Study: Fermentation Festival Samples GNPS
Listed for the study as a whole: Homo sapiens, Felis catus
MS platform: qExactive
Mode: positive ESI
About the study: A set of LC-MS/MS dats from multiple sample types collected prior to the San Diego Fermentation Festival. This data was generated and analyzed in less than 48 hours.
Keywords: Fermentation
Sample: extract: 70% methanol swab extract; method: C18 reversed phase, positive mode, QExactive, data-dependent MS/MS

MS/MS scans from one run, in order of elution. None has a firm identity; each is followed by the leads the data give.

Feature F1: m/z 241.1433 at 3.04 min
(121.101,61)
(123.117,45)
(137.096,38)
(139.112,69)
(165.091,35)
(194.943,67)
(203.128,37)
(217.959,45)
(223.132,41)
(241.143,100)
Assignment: Fragments with one fitting formula: 139.112 C9H15O+, 137.096 C9H13O+, 123.117 C9H15+.

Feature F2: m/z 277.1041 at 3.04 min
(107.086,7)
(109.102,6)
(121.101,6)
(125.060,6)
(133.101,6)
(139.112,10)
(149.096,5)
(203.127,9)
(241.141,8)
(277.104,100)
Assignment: Fragments with one fitting formula: 149.096 C10H13O+, 139.112 C9H15O+, 133.101 C10H13+, 125.060 C7H9O2+, 109.102 C8H13+, 107.086 C8H11+.

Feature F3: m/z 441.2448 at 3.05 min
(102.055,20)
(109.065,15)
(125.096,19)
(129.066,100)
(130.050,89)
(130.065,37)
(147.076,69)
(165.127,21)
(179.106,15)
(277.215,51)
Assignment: Fragments with one fitting formula: 165.127 C11H17O+, 147.076 C5H11N2O3+, 130.065 C9H8N+, 130.050 C5H8NO3+, 129.066 C5H9N2O2+, 125.096 C8H13O+, 109.065 C7H9O+, 102.055 C4H8NO2+. Possible markers: 130.065 (indole methylene).

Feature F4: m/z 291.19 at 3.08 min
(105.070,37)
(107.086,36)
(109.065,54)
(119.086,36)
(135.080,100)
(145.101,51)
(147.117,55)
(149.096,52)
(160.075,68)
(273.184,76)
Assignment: Fragments with one fitting formula: 147.117 C11H15+, 145.101 C11H13+, 119.086 C9H11+, 107.086 C8H11+, 105.070 C8H9+.

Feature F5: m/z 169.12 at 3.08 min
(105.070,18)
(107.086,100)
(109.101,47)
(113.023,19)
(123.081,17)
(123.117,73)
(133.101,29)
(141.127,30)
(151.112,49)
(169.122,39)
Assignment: Fragments with one fitting formula: 123.081 C8H11O+.

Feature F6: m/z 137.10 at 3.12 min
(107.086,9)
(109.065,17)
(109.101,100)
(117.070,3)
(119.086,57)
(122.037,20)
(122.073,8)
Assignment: No annotation.

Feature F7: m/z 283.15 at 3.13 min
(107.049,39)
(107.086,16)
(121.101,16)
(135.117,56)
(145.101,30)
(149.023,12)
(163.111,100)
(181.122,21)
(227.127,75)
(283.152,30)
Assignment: Fragments with one fitting formula: 145.101 C11H13+, 107.086 C8H11+.

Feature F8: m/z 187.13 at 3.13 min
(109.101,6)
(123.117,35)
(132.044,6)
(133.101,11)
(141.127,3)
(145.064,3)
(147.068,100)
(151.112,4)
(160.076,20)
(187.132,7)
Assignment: Unknown.

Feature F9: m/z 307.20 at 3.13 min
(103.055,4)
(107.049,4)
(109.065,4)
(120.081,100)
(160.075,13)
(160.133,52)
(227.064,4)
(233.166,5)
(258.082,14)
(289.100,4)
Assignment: Fragments with one fitting formula: 160.133 C8H18NO2+, 120.081 C8H10N+. Possible markers: 120.081 (phenylalanine immonium).

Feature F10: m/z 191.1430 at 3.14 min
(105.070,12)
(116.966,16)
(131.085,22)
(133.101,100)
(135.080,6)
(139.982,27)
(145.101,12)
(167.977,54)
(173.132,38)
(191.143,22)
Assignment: Fragments with one fitting formula: 173.132 C13H17+, 145.101 C11H13+, 135.080 C9H11O+, 133.101 C10H13+, 131.085 C10H11+, 105.070 C8H9+.

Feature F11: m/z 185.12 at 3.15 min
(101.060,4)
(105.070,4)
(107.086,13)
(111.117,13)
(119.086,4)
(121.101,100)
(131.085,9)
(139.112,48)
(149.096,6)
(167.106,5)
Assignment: Fragments with one fitting formula: 131.085 C10H11+.

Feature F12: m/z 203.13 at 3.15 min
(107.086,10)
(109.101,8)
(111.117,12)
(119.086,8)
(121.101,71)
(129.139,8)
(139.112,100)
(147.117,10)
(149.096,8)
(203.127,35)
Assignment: Fragments with one fitting formula: 149.096 C10H13O+, 147.117 C11H15+, 129.139 C7H17N2+, 111.117 C8H15+, 109.101 C8H13+.

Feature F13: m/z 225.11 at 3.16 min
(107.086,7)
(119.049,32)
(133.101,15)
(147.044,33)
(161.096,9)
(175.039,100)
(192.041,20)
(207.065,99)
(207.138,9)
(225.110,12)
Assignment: No annotation.

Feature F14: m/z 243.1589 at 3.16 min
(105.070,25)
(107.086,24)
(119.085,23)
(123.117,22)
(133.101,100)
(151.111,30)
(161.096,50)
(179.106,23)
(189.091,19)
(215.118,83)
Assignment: Fragments with one fitting formula: 123.117 C9H15+, 107.086 C8H11+.

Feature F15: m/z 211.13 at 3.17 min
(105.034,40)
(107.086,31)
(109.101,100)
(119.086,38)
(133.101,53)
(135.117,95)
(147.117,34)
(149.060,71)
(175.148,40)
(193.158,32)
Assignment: Not annotated.

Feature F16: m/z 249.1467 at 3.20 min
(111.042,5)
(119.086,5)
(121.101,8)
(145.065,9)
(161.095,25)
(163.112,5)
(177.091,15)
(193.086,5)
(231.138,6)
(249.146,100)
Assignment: Fragments with one fitting formula: 163.112 C11H15O+, 119.086 C9H11+.

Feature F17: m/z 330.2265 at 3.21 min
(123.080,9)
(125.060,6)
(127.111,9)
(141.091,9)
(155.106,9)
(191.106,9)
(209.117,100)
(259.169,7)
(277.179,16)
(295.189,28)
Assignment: Fragments with one fitting formula: 155.106 C9H15O2+, 141.091 C8H13O2+, 127.111 C8H15O+, 125.060 C7H9O2+, 123.080 C8H11O+.

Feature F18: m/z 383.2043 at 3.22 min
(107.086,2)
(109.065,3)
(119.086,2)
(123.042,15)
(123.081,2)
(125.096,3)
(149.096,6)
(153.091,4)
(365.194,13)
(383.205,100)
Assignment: Fragments with one fitting formula: 125.096 C8H13O+, 123.081 C8H11O+, 119.086 C9H11+, 109.065 C7H9O+, 107.086 C8H11+.

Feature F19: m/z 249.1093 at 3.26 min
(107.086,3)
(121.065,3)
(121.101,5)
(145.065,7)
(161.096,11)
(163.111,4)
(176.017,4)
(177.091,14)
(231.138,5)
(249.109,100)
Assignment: Fragments with one fitting formula: 163.111 C11H15O+, 121.065 C8H9O+, 107.086 C8H11+.

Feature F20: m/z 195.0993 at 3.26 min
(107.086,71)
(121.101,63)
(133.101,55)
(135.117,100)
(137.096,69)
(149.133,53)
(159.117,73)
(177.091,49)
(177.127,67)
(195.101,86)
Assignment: Not annotated.

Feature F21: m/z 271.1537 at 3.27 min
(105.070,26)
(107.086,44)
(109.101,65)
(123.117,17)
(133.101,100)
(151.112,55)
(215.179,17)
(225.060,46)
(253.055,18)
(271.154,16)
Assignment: Fragments with one fitting formula: 151.112 C10H15O+, 133.101 C10H13+, 123.117 C9H15+, 109.101 C8H13+, 107.086 C8H11+, 105.070 C8H9+.

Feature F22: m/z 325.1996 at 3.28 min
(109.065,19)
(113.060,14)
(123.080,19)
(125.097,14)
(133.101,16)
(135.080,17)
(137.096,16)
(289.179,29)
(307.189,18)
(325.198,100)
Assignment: Fragments with one fitting formula: 137.096 C9H13O+, 135.080 C9H11O+, 133.101 C10H13+, 125.097 C8H13O+, 123.080 C8H11O+, 113.060 C6H9O2+, 109.065 C7H9O+.

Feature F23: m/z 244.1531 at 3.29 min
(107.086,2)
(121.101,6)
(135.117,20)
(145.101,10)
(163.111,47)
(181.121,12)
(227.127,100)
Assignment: Fragments with one fitting formula: 135.117 C10H15+.

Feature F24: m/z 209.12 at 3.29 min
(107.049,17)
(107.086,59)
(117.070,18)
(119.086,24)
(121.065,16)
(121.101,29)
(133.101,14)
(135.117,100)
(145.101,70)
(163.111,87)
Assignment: No confident match or formula.

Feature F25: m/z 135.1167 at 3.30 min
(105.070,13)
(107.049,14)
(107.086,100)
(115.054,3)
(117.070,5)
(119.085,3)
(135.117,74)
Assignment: Fragments with one fitting formula: 107.086 C8H11+, 105.070 C8H9+.

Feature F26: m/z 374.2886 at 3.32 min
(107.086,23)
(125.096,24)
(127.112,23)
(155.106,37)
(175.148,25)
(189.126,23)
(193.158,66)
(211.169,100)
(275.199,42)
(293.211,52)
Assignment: Fragments with one fitting formula: 155.106 C9H15O2+, 127.112 C8H15O+, 125.096 C8H13O+, 107.086 C8H11+.

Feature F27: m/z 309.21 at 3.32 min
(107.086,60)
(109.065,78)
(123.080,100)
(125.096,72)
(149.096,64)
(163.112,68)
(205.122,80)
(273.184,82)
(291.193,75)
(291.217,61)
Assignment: Fragments with one fitting formula: 109.065 C7H9O+, 107.086 C8H11+.

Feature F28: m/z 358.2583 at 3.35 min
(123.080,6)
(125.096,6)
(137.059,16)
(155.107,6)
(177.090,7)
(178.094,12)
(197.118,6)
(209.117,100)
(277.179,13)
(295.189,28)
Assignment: Fragments with one fitting formula: 155.107 C9H15O2+, 125.096 C8H13O+, 123.080 C8H11O+.

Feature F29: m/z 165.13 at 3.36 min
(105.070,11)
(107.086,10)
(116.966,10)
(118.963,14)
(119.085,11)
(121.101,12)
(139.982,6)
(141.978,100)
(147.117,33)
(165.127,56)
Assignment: No confident match or formula.

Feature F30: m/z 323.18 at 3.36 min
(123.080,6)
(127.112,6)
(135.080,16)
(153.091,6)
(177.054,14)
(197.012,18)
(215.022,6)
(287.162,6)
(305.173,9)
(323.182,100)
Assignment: Fragments with one fitting formula: 135.080 C9H11O+, 127.112 C8H15O+, 123.080 C8H11O+.

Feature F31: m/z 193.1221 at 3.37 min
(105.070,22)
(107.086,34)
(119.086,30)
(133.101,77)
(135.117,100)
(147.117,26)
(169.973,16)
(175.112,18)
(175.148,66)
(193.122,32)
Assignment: Fragments with one fitting formula: 147.117 C11H15+, 135.117 C10H15+, 133.101 C10H13+, 119.086 C9H11+, 107.086 C8H11+, 105.070 C8H9+.

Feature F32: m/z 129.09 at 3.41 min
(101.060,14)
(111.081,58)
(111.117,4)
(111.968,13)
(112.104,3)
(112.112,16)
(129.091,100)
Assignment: Fragments with one fitting formula: 111.081 C7H11O+, 101.060 C5H9O2+.

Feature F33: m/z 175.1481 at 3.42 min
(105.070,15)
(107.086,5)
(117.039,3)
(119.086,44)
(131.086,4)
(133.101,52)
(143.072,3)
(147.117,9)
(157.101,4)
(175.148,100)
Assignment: Fragments with one fitting formula: 147.117 C11H15+, 133.101 C10H13+, 119.086 C9H11+, 107.086 C8H11+, 105.070 C8H9+.

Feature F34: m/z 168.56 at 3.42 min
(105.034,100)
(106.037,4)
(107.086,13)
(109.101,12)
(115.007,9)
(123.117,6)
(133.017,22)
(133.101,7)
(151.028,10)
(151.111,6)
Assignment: Unknown.
